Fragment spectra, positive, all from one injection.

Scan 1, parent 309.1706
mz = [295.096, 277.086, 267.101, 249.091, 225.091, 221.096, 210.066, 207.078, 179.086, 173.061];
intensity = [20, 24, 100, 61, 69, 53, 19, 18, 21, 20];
Tentative composition C17H25O5+. This ion alone may not settle the call. Much of the strong signal is not assigned to this ion. Retention time: 3.7 min.

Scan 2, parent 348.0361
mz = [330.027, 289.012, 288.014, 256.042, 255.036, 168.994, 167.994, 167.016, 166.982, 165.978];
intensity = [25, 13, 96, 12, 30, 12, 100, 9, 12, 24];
label = ["C16H12NO3S2+", "", "C14H10NO2S2+", "", "", "C7H5O3S+", "C7H6NS2+", "C8H7O2S+", "C4H7O3S2+", "C7H4NS2+"]
C16H14NO4S2+; most likely C16H13NO4S2 as [M+H]+. No structure assigned. Class: Benzothiazoles. Retention time: 4.5 min.

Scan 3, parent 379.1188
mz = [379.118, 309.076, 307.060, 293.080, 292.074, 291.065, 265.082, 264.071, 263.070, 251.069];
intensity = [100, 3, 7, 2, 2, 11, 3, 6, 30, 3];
label = ["C22H19O6+ precursor", "C18H13O5+", "C18H11O5+", "C18H13O4+", "", "C18H11O4+", "C17H13O3+", "", "C17H11O3+", "C16H11O3+"]
C22H19O6+; most likely C22H18O6 as [M+H]+. No structure assigned. Retention time: 4.8 min.
Ranked candidates for C22H18O6 [M+H]+: Glabratephrinol, CC1(C)OC(=O)C2(COc3ccc4c(=O)cc(-c5ccccc5)oc4c32)C1O, p=16%; none of these, p=84%

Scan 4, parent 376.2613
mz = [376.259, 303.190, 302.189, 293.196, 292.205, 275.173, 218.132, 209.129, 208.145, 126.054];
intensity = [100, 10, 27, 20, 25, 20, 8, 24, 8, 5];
label = ["C21H34N3O3+ precursor", "", "", "", "", "C16H23N2O2+", "", "C11H17N2O2+", "", "C6H8NO2+"]
[M+H]+ of C21H33N3O3; best candidate, uncertain: CC(C)(C)C(=O)Nc1cc(NC(=O)C(C)(C)C)cc(NC(=O)C(C)(C)C)c1. Retention time: 5.5 min.
Ranked candidates for C21H33N3O3 [M+H]+: CC(C)(C)C(=O)Nc1cc(NC(=O)C(C)(C)C)cc(NC(=O)C(C)(C)C)c1, p=63%; N-[3,5-bis(2-methylbutanoylamino)phenyl]-2-methylbutanamide, CCC(C)C(=O)Nc1cc(NC(=O)C(C)CC)cc(NC(=O)C(C)CC)c1, p=4%; none of these, p=33%

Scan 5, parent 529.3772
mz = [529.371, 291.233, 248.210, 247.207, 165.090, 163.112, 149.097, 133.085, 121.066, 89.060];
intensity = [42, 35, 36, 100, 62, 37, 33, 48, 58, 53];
label = ["", "C19H31O2+", "", "C17H27O+", "C10H13O2+", "C11H15O+", "C10H13O+", "", "C8H9O+", ""]
Tentative composition C29H53O8+. This scan alone may not settle the call. Retention time: 7.1 min.
Ranked candidates for C29H52O8 [M+H]+: CCCCCC(C)(CC)c1ccc(OCCOCCOCCOCCOCCOCCOCCO)cc1, p=6%; CCCCCCCCCc1ccc(OCCOCCOCCOCCOCCOCCOCCO)cc1, p=5%; CC(C)CCCCCCc1ccc(OCCOCCOCCOCCOCCOCCOCCO)cc1, p=5%; CCCCCCC(C)(C)c1ccc(OCCOCCOCCOCCOCCOCCOCCO)cc1, p=4%; CC(C)CCCCCCc1ccccc1OCCOCCOCCOCCOCCOCCOCCO, p=3%; none of these, p=77%

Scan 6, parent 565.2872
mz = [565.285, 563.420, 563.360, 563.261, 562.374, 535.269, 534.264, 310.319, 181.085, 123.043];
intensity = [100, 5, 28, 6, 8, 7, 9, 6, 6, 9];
label = ["C34H37N4O4+ precursor", "", "", "", "", "C33H35N4O3+", "", "", "C10H13O3+", "C7H7O2+"]
Tentative composition C34H37N4O4+. This scan alone may not settle the call. Retention time: 8.4 min.
Ranked candidates for C34H36N4O4 [M+H]+: CCCCc1nc(C)n(-c2ccc3c(c2)C(O)CC3)c(=O)c1Cc1ccc(-c2ccccc2C(=NOC)NC=O)cc1, p=22%; C=Cc1c2[nH]c(c1C)C=C1NC(=C3c4[nH]c(c(C)c4C(=O)C3C(=O)OC)C=c3[nH]c(c(C=O)c3CC)=C2)C(CC)C1C, p=6%; none of these, p=72%

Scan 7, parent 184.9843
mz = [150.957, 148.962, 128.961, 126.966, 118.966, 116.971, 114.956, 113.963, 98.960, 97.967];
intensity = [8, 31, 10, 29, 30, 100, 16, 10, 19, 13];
Reads as inorganic or metal-containing ion. Retention time: 12.2 min.

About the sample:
Sample origin: Ceratotherium simum simum
Mass spectrometer: maXis
Preparation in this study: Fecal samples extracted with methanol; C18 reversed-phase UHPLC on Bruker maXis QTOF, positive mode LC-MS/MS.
Sample: method: C18 UHPLC, Bruker maXis QTOF, positive mode; extract: methanol; material: feces
Project: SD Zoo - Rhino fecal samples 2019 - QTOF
